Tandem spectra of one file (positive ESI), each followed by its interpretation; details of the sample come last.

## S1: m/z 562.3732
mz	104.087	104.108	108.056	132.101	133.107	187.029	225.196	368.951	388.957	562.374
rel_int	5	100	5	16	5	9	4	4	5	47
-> Tentative composition C32H52NO7+. This scan alone may not settle the call. Retention 6.0 min.

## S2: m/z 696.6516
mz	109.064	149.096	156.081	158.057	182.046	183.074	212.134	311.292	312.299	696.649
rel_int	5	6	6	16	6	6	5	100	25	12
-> Tentative composition C43H86NO5+. Retention 7.4 min.

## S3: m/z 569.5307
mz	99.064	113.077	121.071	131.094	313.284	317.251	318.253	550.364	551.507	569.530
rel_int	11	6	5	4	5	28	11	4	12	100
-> Formula: undetermined. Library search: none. Retention 7.7 min.

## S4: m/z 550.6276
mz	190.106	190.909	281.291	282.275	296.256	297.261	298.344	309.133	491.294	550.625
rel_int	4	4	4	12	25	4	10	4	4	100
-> Formula: undetermined. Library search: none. Retention 8.7 min.

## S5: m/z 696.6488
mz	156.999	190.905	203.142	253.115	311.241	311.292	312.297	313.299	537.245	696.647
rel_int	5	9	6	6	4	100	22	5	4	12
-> Tentative composition C43H86NO5+. This scan alone may not settle the call. Retention 9.3 min.

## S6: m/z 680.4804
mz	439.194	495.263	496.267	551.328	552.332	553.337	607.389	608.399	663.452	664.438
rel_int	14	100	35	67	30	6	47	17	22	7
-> Tentative composition C42H67NO4P+. Retention 10.3 min.

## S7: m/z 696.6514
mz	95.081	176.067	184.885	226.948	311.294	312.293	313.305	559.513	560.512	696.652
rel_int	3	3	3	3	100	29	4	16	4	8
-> Tentative composition C43H86NO5+. This scan alone may not settle the call. (p = 0.88). Retention 10.5 min.
Annotated peaks: 311.294 C20H39O2+; 696.652 C43H86NO5+ (precursor)

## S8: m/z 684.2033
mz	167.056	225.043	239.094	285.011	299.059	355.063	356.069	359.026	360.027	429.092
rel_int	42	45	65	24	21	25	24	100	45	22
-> Reads as siloxane background ion. (p = 0.95). Retention 10.7 min.

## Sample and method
Instrument: Q Exactive
Study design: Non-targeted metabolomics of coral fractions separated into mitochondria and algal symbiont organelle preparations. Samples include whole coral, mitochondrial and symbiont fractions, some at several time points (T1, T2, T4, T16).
Sample metadata: run type: blank
Project: Coral Organelles
MassIVE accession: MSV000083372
